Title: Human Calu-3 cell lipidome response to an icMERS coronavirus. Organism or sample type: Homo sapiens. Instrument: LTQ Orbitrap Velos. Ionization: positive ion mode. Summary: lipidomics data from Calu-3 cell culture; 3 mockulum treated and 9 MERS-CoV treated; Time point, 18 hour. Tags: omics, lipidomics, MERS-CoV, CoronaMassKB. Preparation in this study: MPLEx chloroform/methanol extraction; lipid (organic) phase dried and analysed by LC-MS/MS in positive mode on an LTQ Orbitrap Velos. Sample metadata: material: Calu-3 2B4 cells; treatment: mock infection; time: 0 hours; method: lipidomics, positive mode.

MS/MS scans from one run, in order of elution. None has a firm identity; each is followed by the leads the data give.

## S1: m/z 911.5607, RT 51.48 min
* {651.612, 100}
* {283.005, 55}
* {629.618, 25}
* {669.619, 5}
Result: Ion formula probably C47H85NaO13P+. A better scan would help confirm this.

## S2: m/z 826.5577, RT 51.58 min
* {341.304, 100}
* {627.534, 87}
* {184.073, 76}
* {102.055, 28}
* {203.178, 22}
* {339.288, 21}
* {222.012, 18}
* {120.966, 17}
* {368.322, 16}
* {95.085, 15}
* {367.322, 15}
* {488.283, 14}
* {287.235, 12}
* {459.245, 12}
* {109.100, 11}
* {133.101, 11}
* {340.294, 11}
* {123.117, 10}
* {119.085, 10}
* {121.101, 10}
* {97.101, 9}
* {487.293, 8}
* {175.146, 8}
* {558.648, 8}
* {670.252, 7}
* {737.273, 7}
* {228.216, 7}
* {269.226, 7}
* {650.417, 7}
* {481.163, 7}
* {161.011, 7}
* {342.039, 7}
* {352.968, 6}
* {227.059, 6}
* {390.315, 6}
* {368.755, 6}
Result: Ion C45H81NO10P+, likely [M+H]+ of C45H80NO10P; structure open.
Peaks:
  m/z 95.085 C7H11+
  m/z 97.101 C7H13+
  m/z 102.055 C4H8NO2+
  m/z 109.100 C8H13+
  m/z 119.085 C9H11+
  m/z 121.101 C9H13+
  m/z 123.117 C9H15+
  m/z 133.101 C10H13+
  m/z 184.073 C5H15NO4P+
  m/z 203.178 C15H23+
  m/z 269.226 C20H29+
  m/z 287.235 C20H31O+
  m/z 339.288 C21H39O3+
  m/z 341.304 C21H41O3+
  m/z 367.322 C26H41N+•
  m/z 390.315 C28H40N+
  m/z 627.534 C41H71O4+
  m/z 650.417 C36H61NO7P+
Structure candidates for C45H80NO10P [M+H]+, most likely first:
  CCCCCC=CCC=CCC=CCC=CCCCC(=O)OC(COC(=O)CCCCCCCCCCCCCCCCC)COP(=O)(O)OCCNCC(=O)O, p=14%
  other, p=86%

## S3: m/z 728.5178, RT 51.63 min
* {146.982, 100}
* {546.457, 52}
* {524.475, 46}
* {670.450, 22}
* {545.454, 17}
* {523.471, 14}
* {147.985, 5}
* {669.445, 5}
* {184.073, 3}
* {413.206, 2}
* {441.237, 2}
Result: Ion C38H76NNaO8P+, likely [M+Na]+ of C38H76NO8P; structure open. Likely class: Glycerophospholipids.
Peaks:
  m/z 146.982 C2H5NaO4P+
  m/z 669.445 C35H67NaO8P+ (loss of C3H9N)

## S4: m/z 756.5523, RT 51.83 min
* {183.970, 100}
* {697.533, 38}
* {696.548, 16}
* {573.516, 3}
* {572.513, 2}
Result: Ion formula probably C42H79NO8P+. A better scan would help confirm this. Some main peaks are unassigned, so the spectrum may be mixed.

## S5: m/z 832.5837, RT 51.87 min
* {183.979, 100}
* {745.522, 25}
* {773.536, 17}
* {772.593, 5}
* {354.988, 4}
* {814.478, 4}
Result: A weak lead: PC 40:7, C48H82NO8P, [M+H]+. A better scan would help confirm this.
Peaks:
  m/z 773.536 C45H76NO7P+•

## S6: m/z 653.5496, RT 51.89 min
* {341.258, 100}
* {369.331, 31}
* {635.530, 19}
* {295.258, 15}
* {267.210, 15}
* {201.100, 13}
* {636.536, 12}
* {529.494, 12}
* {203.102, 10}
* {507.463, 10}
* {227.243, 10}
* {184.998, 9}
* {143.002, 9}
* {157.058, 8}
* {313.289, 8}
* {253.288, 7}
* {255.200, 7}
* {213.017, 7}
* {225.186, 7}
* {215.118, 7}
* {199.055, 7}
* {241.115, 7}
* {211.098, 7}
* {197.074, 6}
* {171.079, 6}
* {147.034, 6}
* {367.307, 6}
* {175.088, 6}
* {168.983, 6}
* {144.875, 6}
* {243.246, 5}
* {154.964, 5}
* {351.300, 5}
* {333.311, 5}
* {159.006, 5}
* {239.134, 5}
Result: Ion formula C43H73O4+; adduct and structure open. A better scan would help confirm this.

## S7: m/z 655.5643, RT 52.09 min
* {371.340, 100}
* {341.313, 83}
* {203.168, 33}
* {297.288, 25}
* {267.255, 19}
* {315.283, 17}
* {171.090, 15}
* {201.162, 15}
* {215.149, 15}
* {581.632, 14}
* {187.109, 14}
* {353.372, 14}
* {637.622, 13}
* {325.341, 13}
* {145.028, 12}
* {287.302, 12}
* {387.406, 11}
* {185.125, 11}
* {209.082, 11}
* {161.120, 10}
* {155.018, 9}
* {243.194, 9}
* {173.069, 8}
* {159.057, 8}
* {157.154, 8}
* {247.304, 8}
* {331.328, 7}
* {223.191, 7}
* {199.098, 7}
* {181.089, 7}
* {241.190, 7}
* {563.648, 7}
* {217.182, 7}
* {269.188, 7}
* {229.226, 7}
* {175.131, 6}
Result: Ion formula C43H75O4+; adduct and structure open. A better scan would help confirm this.

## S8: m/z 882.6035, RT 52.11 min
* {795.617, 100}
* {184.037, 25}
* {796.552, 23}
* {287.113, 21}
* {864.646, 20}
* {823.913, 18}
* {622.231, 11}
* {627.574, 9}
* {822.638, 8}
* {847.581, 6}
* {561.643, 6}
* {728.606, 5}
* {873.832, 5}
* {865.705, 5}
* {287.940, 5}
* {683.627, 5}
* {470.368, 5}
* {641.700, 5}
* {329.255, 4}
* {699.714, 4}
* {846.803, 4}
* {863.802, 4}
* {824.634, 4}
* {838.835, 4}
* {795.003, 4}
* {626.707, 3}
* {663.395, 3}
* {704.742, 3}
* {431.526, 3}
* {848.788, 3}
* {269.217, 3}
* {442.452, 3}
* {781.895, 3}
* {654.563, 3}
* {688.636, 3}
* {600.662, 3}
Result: Ion formula C45H89NO13P+; adduct and structure open. This ion alone may not settle the call.

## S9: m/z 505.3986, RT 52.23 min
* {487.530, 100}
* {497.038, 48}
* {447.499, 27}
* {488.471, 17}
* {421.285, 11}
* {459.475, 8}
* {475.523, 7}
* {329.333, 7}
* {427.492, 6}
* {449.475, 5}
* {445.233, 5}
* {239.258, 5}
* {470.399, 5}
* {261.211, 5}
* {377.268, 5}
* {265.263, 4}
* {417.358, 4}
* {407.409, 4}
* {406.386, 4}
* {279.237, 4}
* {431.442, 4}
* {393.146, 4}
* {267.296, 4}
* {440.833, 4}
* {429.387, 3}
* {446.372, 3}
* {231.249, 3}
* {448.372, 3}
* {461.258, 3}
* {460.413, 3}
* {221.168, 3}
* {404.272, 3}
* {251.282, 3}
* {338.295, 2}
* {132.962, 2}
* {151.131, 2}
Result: Ion formula probably C30H53N2O4+. A better scan would help confirm this.

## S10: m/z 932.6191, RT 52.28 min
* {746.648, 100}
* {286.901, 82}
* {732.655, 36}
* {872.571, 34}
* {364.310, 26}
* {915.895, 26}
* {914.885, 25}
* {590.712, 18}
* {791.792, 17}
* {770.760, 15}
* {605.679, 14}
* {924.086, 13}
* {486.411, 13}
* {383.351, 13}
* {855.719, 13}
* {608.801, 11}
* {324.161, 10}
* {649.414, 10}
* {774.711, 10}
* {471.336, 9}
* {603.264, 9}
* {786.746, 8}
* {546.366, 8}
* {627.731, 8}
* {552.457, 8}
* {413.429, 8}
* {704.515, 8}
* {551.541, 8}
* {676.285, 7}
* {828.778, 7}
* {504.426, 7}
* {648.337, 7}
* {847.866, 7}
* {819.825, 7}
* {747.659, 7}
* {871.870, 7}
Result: Ion formula probably C49H91NO13P+.

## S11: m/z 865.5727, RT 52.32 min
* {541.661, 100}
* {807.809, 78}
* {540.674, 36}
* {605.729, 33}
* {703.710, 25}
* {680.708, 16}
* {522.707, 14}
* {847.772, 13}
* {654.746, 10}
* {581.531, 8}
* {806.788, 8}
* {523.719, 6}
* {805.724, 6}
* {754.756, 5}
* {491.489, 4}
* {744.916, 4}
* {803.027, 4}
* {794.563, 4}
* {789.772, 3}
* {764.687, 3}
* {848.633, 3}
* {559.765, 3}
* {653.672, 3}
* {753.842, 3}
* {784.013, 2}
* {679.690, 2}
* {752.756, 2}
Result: Ion formula probably C45H86O13P+. This ion alone may not settle the call. Some main peaks are unassigned, so the spectrum may be mixed.

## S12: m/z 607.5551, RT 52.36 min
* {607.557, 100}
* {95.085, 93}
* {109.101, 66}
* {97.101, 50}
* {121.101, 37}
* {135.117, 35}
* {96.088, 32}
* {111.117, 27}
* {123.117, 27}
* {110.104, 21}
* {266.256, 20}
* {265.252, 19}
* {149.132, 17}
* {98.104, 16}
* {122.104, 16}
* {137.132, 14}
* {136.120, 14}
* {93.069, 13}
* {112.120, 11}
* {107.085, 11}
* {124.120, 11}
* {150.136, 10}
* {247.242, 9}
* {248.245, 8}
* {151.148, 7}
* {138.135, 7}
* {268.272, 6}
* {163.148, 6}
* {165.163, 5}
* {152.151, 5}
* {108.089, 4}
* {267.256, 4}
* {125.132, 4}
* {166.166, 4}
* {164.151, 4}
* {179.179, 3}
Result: Ion formula probably C39H73O4+.

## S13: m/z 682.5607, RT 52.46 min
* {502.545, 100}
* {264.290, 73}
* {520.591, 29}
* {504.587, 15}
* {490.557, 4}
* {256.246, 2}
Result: Reads as inorganic or metal-containing ion.

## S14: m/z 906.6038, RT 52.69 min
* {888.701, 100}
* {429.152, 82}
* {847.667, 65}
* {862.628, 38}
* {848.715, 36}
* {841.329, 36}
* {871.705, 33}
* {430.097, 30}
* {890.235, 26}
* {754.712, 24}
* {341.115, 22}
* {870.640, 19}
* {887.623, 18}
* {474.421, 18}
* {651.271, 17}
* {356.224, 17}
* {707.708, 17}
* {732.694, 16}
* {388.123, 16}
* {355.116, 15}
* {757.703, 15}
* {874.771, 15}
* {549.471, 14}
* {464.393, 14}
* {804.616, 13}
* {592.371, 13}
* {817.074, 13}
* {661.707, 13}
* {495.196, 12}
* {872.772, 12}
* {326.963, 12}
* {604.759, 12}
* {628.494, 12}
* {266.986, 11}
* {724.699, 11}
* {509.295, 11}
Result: Ion formula probably C47H89NO13P+. A better scan would help confirm this. Some main peaks are unassigned, so the spectrum may be mixed.

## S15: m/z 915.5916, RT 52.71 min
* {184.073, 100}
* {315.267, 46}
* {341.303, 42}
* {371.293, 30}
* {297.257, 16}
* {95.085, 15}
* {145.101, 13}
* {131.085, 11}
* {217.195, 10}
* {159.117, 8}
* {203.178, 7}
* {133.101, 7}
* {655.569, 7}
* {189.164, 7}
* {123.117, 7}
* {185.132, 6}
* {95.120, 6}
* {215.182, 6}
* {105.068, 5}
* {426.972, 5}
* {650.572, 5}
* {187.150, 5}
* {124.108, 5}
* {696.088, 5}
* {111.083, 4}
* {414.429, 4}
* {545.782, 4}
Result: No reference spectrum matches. Formula: undetermined. By mass alone: 159.117 C12H15+, 145.101 C11H13+, 133.101 C10H13+, 131.085 C10H11+, 123.117 C9H15+, 95.085 C7H11+.
